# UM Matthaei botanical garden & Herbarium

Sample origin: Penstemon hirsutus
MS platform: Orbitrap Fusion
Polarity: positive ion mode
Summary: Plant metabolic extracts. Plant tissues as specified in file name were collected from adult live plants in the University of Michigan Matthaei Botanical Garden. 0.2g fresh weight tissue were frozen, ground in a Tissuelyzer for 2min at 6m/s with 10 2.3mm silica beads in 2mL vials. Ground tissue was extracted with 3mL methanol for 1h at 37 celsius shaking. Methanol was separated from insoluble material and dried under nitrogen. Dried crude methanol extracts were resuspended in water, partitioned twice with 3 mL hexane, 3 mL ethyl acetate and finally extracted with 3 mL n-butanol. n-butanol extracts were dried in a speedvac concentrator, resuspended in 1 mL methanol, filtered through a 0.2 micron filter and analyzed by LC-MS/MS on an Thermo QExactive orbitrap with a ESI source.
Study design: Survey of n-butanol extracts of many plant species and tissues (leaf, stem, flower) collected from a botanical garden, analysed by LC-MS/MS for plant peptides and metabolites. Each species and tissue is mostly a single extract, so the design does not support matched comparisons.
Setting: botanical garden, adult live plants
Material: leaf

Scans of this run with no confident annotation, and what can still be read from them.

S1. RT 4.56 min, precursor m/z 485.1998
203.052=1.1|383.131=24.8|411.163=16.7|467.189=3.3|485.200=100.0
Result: Precursor loses H2O to 467.189. Ion C21H34NaO11+, likely [M+Na]+ of C21H34O11; structure open. Confidence 0.78.
Candidates for C21H34O11 [M+Na]+, with the chance of each: Patrinoside, CC(C)CC(=O)OC1OC=C(COC2OC(CO)C(O)C(O)C2O)C2CC(O)C(CO)C12, p=0.39; Valerosidate, CC(C)CC(=O)OC1OC=C(COC2OC(CO)C(O)C(O)C2O)C2CC(O)C(C)(O)C12, p=0.15; COC1(C2=COC(OC(=O)CC(C)C)C3C2CC(O)C3(C)O)OC(CO)C(O)C(O)C1O, p=0.06; none of these, p=0.40

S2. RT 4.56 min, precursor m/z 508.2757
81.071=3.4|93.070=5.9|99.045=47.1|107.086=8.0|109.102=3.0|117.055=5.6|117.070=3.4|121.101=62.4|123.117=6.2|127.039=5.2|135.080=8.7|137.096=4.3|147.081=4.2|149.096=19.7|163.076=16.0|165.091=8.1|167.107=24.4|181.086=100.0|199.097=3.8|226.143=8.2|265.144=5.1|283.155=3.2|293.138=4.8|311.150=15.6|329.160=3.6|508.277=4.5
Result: Tentative composition C23H42NO11+. This ion alone may not settle the call. Confidence 0.80.

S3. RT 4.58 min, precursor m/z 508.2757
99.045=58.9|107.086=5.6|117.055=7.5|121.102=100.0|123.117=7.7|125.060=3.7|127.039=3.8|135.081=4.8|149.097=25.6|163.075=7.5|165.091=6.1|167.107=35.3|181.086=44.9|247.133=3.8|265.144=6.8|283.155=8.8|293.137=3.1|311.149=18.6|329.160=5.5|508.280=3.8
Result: Tentative composition C23H42NO11+. This ion alone may not settle the call. Confidence 0.82.

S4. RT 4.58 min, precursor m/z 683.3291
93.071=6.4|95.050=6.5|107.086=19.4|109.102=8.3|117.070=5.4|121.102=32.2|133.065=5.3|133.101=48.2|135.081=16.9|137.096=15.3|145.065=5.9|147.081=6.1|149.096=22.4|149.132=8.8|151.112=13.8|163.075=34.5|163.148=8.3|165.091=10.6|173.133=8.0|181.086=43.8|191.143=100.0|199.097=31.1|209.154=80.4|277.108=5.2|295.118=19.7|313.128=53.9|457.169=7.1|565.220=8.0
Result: Tentative composition C32H52NaO14+. This scan alone may not settle the call. Confidence 0.89.

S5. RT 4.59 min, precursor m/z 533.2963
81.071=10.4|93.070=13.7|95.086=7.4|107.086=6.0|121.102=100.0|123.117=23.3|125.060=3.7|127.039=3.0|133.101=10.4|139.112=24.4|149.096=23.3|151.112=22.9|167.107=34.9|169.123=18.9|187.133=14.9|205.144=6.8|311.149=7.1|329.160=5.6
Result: Ion C26H45O11+, likely [M+H]+ of C26H44O11; structure open. Confidence 0.84.

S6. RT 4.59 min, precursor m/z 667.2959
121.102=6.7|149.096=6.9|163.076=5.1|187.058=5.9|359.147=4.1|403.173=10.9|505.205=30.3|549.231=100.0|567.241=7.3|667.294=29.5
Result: Assigned ions: 505.205 C24H34NaO10+, 403.173 C20H28NaO7+. Ion C31H48NaO14+, likely [M+Na]+ of C31H48O14; structure open. Confidence 0.79.

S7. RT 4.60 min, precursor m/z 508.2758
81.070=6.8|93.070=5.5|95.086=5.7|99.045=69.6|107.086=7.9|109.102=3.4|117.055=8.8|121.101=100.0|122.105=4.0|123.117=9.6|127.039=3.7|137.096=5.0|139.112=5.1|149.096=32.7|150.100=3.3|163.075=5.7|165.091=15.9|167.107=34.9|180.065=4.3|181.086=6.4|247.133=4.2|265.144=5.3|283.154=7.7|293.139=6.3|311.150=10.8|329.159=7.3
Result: Tentative composition C23H42NO11+. This scan alone may not settle the call. Confidence 0.68.

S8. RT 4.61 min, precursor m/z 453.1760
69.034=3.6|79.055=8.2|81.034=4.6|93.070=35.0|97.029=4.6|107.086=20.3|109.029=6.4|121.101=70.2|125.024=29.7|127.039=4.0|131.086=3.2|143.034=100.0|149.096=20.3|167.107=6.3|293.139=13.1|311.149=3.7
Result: Main product ions: 143.034 C6H7O4+, 125.024 C6H5O3+, 93.070 C7H9+. Ion C22H29O10+, likely [M+H]+ of C22H28O10; structure open. Confidence 0.82.

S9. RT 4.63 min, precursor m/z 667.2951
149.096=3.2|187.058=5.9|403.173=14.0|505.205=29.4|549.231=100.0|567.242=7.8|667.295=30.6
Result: Fragment formulas: 505.205 C24H34NaO10+, 403.173 C20H28NaO7+, 187.058 C6H12NaO5+. Ion C31H48NaO14+, likely [M+Na]+ of C31H48O14; structure open. Confidence 0.80.

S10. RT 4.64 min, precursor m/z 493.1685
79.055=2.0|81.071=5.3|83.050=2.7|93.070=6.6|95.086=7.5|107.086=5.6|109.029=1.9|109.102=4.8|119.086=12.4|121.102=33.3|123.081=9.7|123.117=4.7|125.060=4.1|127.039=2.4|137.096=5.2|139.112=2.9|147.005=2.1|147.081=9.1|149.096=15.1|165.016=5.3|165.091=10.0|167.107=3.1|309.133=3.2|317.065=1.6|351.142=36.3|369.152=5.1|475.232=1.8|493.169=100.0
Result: Assigned ions: 351.142 C16H24NaO7+, 123.081 C8H11O+, 119.086 C9H11+. Tentative composition C22H30NaO11+. Confidence 0.56.

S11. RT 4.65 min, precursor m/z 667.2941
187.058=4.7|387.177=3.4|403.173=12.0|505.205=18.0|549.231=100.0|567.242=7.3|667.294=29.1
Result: Ion C31H48NaO14+, likely [M+Na]+ of C31H48O14; structure open. Confidence 0.81.

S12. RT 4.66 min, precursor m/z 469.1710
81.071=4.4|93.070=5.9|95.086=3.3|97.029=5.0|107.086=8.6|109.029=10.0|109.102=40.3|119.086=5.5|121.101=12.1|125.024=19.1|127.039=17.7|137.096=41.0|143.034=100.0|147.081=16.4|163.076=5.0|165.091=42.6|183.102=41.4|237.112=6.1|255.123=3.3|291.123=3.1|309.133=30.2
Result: Fragment formulas: 183.102 C10H15O3+, 143.034 C6H7O4+, 137.096 C9H13O+. Ion C22H29O11+, likely [M+H]+ of C22H28O11; structure open. Confidence 0.86.

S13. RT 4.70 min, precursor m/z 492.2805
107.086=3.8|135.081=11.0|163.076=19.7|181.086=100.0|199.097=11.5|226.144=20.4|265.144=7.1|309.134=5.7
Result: Tentative composition C23H42NO10+. Confidence 0.64.

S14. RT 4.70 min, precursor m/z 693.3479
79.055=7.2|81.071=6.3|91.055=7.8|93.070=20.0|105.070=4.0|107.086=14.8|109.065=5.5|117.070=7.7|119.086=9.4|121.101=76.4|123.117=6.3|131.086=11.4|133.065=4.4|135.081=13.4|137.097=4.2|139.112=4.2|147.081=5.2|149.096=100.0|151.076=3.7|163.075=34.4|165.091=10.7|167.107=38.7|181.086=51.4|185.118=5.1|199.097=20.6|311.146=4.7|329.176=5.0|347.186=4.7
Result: Tentative composition C36H53O13+. Confidence 0.84.

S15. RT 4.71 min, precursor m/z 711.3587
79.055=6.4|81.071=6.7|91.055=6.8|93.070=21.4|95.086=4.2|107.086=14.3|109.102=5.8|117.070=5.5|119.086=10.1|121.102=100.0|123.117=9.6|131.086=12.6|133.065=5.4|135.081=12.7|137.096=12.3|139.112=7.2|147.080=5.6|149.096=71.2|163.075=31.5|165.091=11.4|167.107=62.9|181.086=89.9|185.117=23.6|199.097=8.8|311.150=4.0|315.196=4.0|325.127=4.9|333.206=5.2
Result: Ion C36H55O14+, likely [M+H]+ of C36H54O14; structure open. Confidence 0.85.

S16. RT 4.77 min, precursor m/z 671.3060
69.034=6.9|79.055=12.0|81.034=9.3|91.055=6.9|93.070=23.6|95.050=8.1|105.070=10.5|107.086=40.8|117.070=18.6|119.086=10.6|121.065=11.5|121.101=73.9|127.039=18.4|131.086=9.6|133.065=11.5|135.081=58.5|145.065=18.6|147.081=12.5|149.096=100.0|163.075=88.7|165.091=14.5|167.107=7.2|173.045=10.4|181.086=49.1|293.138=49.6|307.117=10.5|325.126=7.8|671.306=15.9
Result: Tentative composition C36H47O12+. Confidence 0.84.

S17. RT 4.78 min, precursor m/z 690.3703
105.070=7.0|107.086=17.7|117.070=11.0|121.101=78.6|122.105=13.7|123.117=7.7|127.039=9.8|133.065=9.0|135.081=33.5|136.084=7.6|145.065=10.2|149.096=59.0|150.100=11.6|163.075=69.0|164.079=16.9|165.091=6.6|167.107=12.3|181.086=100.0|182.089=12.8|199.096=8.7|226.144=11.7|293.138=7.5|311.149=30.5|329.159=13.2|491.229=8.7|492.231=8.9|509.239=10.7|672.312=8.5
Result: Small ions: 127.039 C6H7O3+, 123.117 C9H15+, 117.070 C9H9+, 107.086 C8H11+, 105.070 C8H9+.

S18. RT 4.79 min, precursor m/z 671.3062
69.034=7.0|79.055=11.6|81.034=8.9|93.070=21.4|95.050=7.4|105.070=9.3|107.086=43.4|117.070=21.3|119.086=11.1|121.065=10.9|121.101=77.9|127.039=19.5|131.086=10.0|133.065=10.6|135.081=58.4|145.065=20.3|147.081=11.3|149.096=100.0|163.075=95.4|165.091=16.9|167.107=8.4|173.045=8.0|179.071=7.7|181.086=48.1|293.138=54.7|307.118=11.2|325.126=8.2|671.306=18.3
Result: Fragments: 293.138 C16H21O5+, 181.086 C10H13O3+, 107.086 C8H11+. Tentative composition C36H47O12+. Confidence 0.84.

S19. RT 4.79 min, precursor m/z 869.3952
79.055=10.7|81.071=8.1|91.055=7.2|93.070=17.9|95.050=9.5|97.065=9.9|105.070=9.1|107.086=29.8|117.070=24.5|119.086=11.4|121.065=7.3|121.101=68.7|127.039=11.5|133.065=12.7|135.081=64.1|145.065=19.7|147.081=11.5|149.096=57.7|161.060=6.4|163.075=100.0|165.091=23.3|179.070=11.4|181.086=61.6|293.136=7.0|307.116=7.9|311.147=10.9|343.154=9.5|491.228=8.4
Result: Assigned ions: 181.086 C10H13O3+, 145.065 C10H9O+, 117.070 C9H9+, 107.086 C8H11+. Tentative composition C46H61O16+. Confidence 0.56.
